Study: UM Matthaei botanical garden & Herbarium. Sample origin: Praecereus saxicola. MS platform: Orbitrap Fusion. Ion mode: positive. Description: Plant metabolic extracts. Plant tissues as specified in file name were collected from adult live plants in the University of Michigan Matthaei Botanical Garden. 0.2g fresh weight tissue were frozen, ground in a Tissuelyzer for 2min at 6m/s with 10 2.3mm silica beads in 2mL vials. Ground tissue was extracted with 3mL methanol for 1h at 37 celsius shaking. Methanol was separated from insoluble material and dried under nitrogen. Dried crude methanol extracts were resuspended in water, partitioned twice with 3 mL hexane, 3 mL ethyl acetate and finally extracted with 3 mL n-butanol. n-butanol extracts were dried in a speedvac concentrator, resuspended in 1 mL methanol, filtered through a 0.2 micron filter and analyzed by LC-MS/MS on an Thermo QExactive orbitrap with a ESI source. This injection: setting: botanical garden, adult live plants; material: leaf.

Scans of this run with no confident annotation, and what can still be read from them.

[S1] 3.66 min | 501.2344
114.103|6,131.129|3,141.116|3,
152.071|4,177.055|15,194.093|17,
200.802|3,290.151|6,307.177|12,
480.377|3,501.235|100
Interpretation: Ion formula probably C24H37O11+. This scan alone may not settle the call.

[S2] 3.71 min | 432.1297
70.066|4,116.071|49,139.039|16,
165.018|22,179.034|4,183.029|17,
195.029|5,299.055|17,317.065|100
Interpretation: Tentative formulas, best first: C21H22NO9+ (82% of fragment height). Fragments with one fitting formula: 165.018 C8H5O4+, 139.039 C7H7O3+, 116.071 C5H10NO2+.

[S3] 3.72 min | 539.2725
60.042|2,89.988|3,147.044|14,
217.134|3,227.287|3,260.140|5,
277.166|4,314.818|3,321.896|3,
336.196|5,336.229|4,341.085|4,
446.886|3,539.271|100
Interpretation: Tentative formulas, best first: C28H40N2NaO7+ (50% of fragment height).

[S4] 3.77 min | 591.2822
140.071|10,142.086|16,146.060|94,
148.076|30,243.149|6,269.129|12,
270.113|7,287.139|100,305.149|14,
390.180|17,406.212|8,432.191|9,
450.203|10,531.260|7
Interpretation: Fragments with one fitting formula: 142.086 C7H12NO2+, 140.071 C7H10NO2+.

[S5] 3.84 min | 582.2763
71.050|50 "C4H7O+",83.050|10 "C5H7O+",85.029|100 "C4H5O2+",
121.101|32 "C9H13+",129.055|65 "C6H9O3+",137.060|11 "C8H9O2+",
137.096|15 "C9H13O+",147.065|24 "C6H11O4+",165.055|13 "C9H9O3+",
179.106|12 "C11H15O2+",181.086|11 "C10H13O3+",221.117|29 "C13H17O3+",
239.127|63 "C13H19O4+",257.138|20 "C13H21O5+"
Interpretation: Likely formula C25H40O14 ([M+NH4]+, ion C25H44NO14+). This scan alone may not settle the call.

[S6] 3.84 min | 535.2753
71.050|13 "C4H7O+",85.029|40 "C4H5O2+",87.045|12 "C4H7O2+",
121.101|7 "C9H13+",123.117|74 "C9H15+",129.054|19 "C6H9O3+",
147.065|12 "C6H11O4+",147.117|11 "C11H15+",149.096|17 "C10H13O+",
151.112|39 "C10H15O+",165.128|17 "C11H17O+",167.107|77 "C10H15O2+",
209.153|17 "C13H21O2+",227.164|100 "C13H23O3+"
Interpretation: Ion formula probably C25H43O12+.
Candidates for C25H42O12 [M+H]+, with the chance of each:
7,8-Dihydrovomifoliol 9-[rhamnosyl-(1->6)-glucoside], CC1=CC(=O)CC(C)(C)C1(O)CCC(C)OC1OC(COC2OC(C)C(O)C(O)C2O)C(O)C(O)C1O 0.09
CC1=CC(=O)C(O)C(C)(C)C1CCC(C)OC1OC(COC2OC(C)C(O)C(O)C2O)C(O)C(O)C1O 0.05
none of these 0.86

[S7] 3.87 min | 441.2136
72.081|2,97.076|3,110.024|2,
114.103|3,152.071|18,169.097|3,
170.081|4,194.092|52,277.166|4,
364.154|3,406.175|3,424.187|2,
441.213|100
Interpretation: Tentative formulas, best first: C23H29N4O5+ (89% of fragment height). If right, neutral C23H28N4O5, [M+H]+. Assuming C23H29N4O5+: fragments: 424.187 C23H26N3O5+, 364.154 C22H22NO4+, 277.166 C14H21N4O2+, 194.092 C9H12N3O2+, 170.081 C8H12NO3+, 169.097 C8H13N2O2+, 152.071 C8H10NO2+, 114.103 C5H12N3+, 110.024 C5H4NO2+, 97.076 C5H9N2+, 72.081 C4H10N+.

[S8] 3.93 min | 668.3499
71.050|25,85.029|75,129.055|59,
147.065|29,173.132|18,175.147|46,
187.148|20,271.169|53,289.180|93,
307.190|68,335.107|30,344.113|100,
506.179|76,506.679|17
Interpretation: Fragments with one fitting formula: 173.132 C13H17+, 129.055 C6H9O3+.
